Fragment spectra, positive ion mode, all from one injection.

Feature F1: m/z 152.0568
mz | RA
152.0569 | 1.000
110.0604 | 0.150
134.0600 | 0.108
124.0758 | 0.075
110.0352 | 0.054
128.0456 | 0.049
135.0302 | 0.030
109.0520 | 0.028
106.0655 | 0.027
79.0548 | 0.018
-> The ion is C5H6N5O+. Elutes at 190 s.

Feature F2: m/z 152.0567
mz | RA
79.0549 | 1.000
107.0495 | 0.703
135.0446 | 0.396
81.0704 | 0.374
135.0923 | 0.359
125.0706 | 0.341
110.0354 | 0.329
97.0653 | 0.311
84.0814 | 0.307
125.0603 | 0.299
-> Tentative composition C5H6N5O+. Much of the strong signal is not assigned to this ion. Elutes at 201 s.

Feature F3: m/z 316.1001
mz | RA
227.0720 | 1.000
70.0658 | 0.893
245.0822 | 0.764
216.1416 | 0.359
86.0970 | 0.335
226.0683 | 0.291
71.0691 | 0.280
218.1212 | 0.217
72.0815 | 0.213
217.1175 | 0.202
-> The ion is C11H19NNaO8+. Elutes at 202 s.

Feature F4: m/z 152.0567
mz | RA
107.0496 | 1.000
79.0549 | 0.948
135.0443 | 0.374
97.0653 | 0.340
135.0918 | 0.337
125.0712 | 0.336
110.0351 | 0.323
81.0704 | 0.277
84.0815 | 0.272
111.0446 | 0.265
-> Tentative composition C5H6N5O+. Much of the strong signal is not assigned to this ion. Elutes at 204 s.

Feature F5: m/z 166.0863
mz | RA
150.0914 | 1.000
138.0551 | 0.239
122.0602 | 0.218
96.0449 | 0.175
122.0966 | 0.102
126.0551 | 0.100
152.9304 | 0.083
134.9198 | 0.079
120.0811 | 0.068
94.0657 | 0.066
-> Ion C9H12NO2+, likely [M+H]+ of C9H11NO2; structure open. Elutes at 210 s.

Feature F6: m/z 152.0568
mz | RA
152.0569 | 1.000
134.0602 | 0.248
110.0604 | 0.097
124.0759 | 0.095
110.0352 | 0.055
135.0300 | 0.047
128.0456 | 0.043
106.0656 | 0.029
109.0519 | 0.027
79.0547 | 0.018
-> The ion is C5H6N5O+. Elutes at 229 s.

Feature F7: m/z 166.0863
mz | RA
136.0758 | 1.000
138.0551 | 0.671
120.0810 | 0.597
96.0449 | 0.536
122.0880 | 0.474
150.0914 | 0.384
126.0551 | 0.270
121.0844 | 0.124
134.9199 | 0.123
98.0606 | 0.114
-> Ion C9H12NO2+, likely [M+H]+ of C9H11NO2; structure open. Elutes at 235 s.
Annotated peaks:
- 96.0449 = C5H6NO+
- 98.0606 = C5H8NO+
- 120.0810 = C8H10N+
- 126.0551 = C6H8NO2+
- 136.0758 = C8H10NO+
- 138.0551 = C7H8NO2+

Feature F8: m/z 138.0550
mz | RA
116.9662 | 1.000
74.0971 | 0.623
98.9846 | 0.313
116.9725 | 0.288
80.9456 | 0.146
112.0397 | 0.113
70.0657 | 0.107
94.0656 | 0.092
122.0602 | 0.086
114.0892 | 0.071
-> The ion is C7H8NO2+. Much of the strong signal is not assigned to this ion. Elutes at 238 s.

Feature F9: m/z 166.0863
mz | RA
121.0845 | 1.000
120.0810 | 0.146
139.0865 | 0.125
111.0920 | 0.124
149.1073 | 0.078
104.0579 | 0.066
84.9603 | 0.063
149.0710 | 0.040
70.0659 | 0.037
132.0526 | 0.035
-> Ion C9H12NO2+, likely [M+H]+ of C9H11NO2; structure open. Much of the strong signal is not assigned to this ion. Elutes at 241 s.

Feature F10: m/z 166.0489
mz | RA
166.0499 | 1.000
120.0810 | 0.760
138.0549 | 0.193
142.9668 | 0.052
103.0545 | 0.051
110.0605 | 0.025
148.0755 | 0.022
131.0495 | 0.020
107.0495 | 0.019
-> Mass differences fit CO to 138.0549. Low-mass fragments fit 138.0549 C7H8NO2+, 103.0545 C8H7+. Elutes at 280 s.

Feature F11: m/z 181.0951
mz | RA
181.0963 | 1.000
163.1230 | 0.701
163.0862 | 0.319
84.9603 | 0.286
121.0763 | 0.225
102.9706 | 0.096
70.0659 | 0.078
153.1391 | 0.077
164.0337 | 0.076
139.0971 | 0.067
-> Tentative composition C7H14N2NaO2+. This ion alone may not settle the call. Elutes at 289 s.

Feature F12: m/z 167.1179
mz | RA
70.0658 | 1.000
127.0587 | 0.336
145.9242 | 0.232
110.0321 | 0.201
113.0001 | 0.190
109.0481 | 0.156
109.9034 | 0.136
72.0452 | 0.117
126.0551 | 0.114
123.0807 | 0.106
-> Tentative composition C9H15N2O+. Much of the strong signal is not assigned to this ion. Elutes at 296 s.

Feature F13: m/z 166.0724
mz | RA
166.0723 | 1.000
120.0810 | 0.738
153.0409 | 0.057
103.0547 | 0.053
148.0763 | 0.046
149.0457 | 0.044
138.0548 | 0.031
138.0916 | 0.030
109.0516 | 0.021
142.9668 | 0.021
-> Tentative composition C6H8N5O+. Elutes at 317 s.

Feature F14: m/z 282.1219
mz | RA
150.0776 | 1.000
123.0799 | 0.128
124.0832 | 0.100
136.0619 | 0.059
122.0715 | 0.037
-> Low-mass fragments fit 150.0776 C6H8N5+, 136.0619 C5H6N5+. Elutes at 327 s.

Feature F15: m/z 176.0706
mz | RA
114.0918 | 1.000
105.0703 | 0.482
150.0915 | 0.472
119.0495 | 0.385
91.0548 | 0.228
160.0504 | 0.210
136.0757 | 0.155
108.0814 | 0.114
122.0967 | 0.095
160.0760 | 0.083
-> Tentative composition C10H10NO2+. Elutes at 327 s.

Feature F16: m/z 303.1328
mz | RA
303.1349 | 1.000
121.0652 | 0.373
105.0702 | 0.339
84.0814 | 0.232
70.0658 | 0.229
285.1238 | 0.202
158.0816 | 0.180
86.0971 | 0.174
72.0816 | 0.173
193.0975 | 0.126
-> Tentative composition C16H19N2O4+. Elutes at 445 s.
Annotated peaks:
- 70.0658 = C4H8N+
- 72.0816 = C4H10N+
- 84.0814 = C5H10N+
- 86.0971 = C5H12N+
- 105.0702 = C8H9+
- 121.0652 = C8H9O+
- 158.0816 = C7H12NO3+
- 193.0975 = C10H13N2O2+
- 285.1238 = C16H17N2O3+
- 303.1349 = C16H19N2O4+ precursor

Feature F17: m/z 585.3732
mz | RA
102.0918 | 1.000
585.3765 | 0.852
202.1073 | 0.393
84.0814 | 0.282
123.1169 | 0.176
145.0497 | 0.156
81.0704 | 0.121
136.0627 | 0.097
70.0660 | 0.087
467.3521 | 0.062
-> Tentative composition C30H53N2O9+. Elutes at 458 s.
Annotated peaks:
- 70.0660 = C4H8N+
- 81.0704 = C6H9+
- 84.0814 = C5H10N+
- 102.0918 = C5H12NO+
- 123.1169 = C9H15+
- 145.0497 = C6H9O4+
- 202.1073 = C9H16NO4+
- 585.3765 = C30H53N2O9+ precursor
Candidates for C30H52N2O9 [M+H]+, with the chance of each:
- CC1(C)CC(OC(=O)CCC(=O)OC2CC(C)(C)N(CCOC(=O)CCC(=O)O)C(C)(C)C2)CC(C)(C)N1CCO (in silico), p=0.10
- none of these, p=0.90

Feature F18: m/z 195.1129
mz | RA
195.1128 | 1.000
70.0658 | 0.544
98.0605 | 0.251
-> Tentatively O=C1C2CCCN2C(=O)C2CCCN12 or a related isomer (C10H14N2O2, [M+H]+). Elutes at 465 s.
Annotated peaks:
- 70.0658 = C4H8N+
- 98.0605 = C5H8NO+
- 195.1128 = C10H15N2O2+ precursor
Candidates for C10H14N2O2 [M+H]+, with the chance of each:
- O=C1C2CCCN2C(=O)C2CCCN12, p=0.65
- none of these, p=0.35

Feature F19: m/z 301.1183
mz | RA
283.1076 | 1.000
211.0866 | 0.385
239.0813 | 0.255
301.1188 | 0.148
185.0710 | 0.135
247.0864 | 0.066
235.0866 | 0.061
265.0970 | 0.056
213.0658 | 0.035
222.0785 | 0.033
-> Tentatively 3,4,5-trihydroxy-1-(9H-pyrido[3,4-b]indol-1-yl)pentan-1-one, O=C(CC(O)C(O)CO)c1nccc2c1[nH]c1ccccc12 (C16H16N2O4, [M+H]+). Elutes at 471 s.
Annotated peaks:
- 185.0710 = C11H9N2O+
- 211.0866 = C13H11N2O+
- 235.0866 = C15H11N2O+
- 239.0813 = C14H11N2O2+
- 247.0864 = C16H11N2O+
- 265.0970 = C16H13N2O2+
- 283.1076 = C16H15N2O3+
- 301.1188 = C16H17N2O4+ precursor
Candidates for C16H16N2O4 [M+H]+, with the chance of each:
- 3,4,5-trihydroxy-1-(9H-pyrido[3,4-b]indol-1-yl)pentan-1-one, O=C(CC(O)C(O)CO)c1nccc2c1[nH]c1ccccc12, p=0.64
- 3,4,5-trihydroxy-2-(9H-pyrido[3,4-b]indol-1-yl)pentanal, O=CC(c1nccc2c1[nH]c1ccccc12)C(O)C(O)CO, p=0.03
- none of these, p=0.33

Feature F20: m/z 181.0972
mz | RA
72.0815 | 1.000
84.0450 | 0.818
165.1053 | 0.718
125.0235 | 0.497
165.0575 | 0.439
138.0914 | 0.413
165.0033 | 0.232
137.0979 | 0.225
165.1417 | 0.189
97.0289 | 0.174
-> The ion is C9H13N2O2+. This scan alone may not settle the call. Much of the strong signal is not assigned to this ion. Elutes at 479 s.

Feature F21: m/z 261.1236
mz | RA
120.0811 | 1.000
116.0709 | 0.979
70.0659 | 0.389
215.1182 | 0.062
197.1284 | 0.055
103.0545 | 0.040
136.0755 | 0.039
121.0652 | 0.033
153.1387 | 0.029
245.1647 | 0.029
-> [M+H]+ of C14H16N2O3; probably cyclo(tyrosyl-prolyl), O=C1NC(Cc2ccc(O)cc2)C(=O)N2CCCC12 or a near isomer. Elutes at 480 s.
Annotated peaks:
- 70.0659 = C4H8N+
- 116.0709 = C5H10NO2+
- 120.0811 = C8H10N+
- 215.1182 = C13H15N2O+
Candidates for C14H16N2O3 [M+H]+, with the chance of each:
- cyclo(tyrosyl-prolyl), O=C1NC(Cc2ccc(O)cc2)C(=O)N2CCCC12, p=0.71
- cyclo(-L-Phe-D-6-Hyp), O=C1C(Cc2ccccc2)N=C(O)C2(O)CCCN12, p=0.08
- 3S-hydroxylcyclo(S-Pro-S-Phe), O=C1NC(Cc2ccccc2)C(=O)N2C(O)CCC12, p=0.07
- cyclo(Phe-4-Hyp), O=C1C(Cc2ccccc2)N=C(O)C2CC(O)CN12, p=0.04
- none of these, p=0.10

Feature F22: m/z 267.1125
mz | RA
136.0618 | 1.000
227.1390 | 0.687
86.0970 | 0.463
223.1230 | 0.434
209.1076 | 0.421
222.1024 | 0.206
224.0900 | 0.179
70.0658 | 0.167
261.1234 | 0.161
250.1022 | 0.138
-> Tentative composition C16H15N2O2+. This scan alone may not settle the call. Elutes at 487 s.

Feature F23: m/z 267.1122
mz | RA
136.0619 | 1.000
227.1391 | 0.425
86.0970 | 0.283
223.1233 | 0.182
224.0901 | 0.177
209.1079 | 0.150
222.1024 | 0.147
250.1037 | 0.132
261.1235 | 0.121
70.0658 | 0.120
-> Tentative composition C16H15N2O2+. This scan alone may not settle the call. Elutes at 488 s.

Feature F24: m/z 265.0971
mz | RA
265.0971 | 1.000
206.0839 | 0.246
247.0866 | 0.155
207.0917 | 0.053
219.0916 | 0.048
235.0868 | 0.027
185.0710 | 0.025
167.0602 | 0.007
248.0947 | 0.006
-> Likely Perlolyrine, OCc1ccc(-c2nccc3c2[nH]c2ccccc23)o1 (C16H12N2O2, [M+H]+). Elutes at 506 s.
Annotated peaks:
- 185.0710 = C11H9N2O+
- 206.0839 = C14H10N2+•
- 207.0917 = C14H11N2+
- 219.0916 = C15H11N2+
- 235.0868 = C15H11N2O+
- 247.0866 = C16H11N2O+
- 265.0971 = C16H13N2O2+ precursor
Candidates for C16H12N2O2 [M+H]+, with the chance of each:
- Perlolyrine, OCc1ccc(-c2nccc3c2[nH]c2ccccc23)o1, p=0.74
- none of these, p=0.26

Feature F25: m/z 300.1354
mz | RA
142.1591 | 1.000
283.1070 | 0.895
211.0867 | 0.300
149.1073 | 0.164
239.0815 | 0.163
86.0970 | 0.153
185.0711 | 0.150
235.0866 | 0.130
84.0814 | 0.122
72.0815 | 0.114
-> Low-mass fragments fit 149.1073 C9H13N2+, 142.1591 C9H20N+, 86.0970 C5H12N+, 84.0814 C5H10N+, 72.0815 C4H10N+. Elutes at 508 s.

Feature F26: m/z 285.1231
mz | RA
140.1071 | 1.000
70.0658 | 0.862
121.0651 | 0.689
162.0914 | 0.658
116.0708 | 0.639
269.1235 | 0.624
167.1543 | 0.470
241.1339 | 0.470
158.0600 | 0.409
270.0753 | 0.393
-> Tentative composition C16H17N2O3+. This scan alone may not settle the call. Elutes at 519 s.
Annotated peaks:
- 70.0658 = C4H8N+
- 116.0708 = C5H10NO2+
- 121.0651 = C8H9O+
- 158.0600 = C10H8NO+
- 162.0914 = C10H12NO+
- 241.1339 = C15H17N2O+
Candidates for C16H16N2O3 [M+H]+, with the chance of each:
- Fusarindole D, O=C(CCC(O)CO)c1nccc2c1[nH]c1ccccc12, p=0.26
- Fusarindole E, O=C(c1nccc2c1[nH]c1ccccc12)C(O)CCCO, p=0.05
- none of these, p=0.69

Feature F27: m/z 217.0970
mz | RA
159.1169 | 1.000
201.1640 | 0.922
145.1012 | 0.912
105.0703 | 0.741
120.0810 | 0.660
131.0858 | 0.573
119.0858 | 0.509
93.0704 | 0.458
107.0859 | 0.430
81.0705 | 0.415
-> Ion C12H13N2O2+, likely [M+H]+ of C12H12N2O2; structure open. This scan alone may not settle the call. Elutes at 521 s.
Annotated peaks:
- 81.0705 = C6H9+
- 93.0704 = C7H9+
- 105.0703 = C8H9+
- 107.0859 = C8H11+
- 119.0858 = C9H11+
- 120.0810 = C8H10N+
- 131.0858 = C10H11+
- 145.1012 = C11H13+

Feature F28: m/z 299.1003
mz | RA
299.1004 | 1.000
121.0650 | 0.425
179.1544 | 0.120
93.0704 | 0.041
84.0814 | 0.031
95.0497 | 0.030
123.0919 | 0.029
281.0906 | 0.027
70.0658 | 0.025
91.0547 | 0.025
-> Low-mass fragments fit 123.0919 C7H11N2+, 121.0650 C8H9O+, 95.0497 C6H7O+, 93.0704 C7H9+, 91.0547 C7H7+, 84.0814 C5H10N+, 70.0658 C4H8N+. Formula candidates: C14H16N2NaO4+ (84% of fragment height); C14H14F3N2O2+ (77% of fragment height). Elutes at 521 s.

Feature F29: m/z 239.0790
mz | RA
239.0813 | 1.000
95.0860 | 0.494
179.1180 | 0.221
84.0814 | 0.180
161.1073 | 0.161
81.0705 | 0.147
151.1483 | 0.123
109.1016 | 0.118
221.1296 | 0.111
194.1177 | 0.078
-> Low-mass fragments fit 84.0814 C5H10N+, 81.0705 C6H9+. Elutes at 535 s.

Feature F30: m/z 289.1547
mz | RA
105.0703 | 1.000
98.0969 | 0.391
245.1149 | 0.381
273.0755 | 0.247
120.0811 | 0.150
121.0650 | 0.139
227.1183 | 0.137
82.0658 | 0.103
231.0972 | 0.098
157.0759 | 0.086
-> Tentative composition C16H21N2O3+. Elutes at 537 s.
Annotated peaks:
- 82.0658 = C5H8N+
- 98.0969 = C6H12N+
- 105.0703 = C8H9+
- 120.0811 = C8H10N+
- 121.0650 = C8H9O+
- 157.0759 = C10H9N2+
- 227.1183 = C14H15N2O+

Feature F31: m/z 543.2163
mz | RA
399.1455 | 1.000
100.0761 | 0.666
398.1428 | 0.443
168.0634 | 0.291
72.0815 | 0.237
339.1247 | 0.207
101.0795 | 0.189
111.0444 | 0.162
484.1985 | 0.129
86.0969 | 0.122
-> Ion C22H36N2NaO12+, likely [M+Na]+ of C22H36N2O12; structure open. This ion alone may not settle the call. Elutes at 539 s.
Annotated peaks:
- 72.0815 = C4H10N+
- 86.0969 = C5H12N+
- 100.0761 = C5H10NO+
- 111.0444 = C6H7O2+
- 168.0634 = C6H11NNaO3+
- 398.1428 = C16H25NNaO9+

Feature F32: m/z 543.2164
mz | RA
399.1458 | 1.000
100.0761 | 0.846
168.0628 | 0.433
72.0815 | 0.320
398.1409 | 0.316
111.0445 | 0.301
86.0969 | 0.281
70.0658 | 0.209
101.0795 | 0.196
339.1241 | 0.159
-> Ion C22H36N2NaO12+, likely [M+Na]+ of C22H36N2O12; structure open. This ion alone may not settle the call. Elutes at 541 s.
Annotated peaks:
- 70.0658 = C4H8N+
- 72.0815 = C4H10N+
- 86.0969 = C5H12N+
- 100.0761 = C5H10NO+
- 111.0445 = C6H7O2+
- 168.0628 = C6H11NNaO3+
- 339.1241 = C20H19O5+

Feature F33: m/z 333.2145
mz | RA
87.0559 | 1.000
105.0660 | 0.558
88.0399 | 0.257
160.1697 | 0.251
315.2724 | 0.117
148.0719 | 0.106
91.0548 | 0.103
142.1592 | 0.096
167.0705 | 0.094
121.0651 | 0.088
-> Low-mass fragments fit 160.1697 C9H22NO+, 142.1592 C9H20N+, 121.0651 C8H9O+, 105.0660 C3H9N2O2+, 91.0548 C7H7+, 88.0399 C3H6NO2+, 87.0559 C3H7N2O+. Formula candidates: C17H30N2NaO3+ (80% of fragment height). Elutes at 549 s.

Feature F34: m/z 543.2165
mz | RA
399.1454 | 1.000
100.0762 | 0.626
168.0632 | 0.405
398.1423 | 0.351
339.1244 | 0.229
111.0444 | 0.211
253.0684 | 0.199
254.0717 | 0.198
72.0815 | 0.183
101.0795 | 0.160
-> Tentative composition C22H36N2NaO12+. This ion alone may not settle the call. Elutes at 553 s.
Annotated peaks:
- 72.0815 = C4H10N+
- 100.0762 = C5H10NO+
- 111.0444 = C6H7O2+
- 168.0632 = C6H11NNaO3+
- 253.0684 = C10H14NaO6+
- 339.1244 = C20H19O5+
- 398.1423 = C16H25NNaO9+

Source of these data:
Instrument: Q Exactive
Medium: MYM
Run type: medium control
Extract: methanol
Title: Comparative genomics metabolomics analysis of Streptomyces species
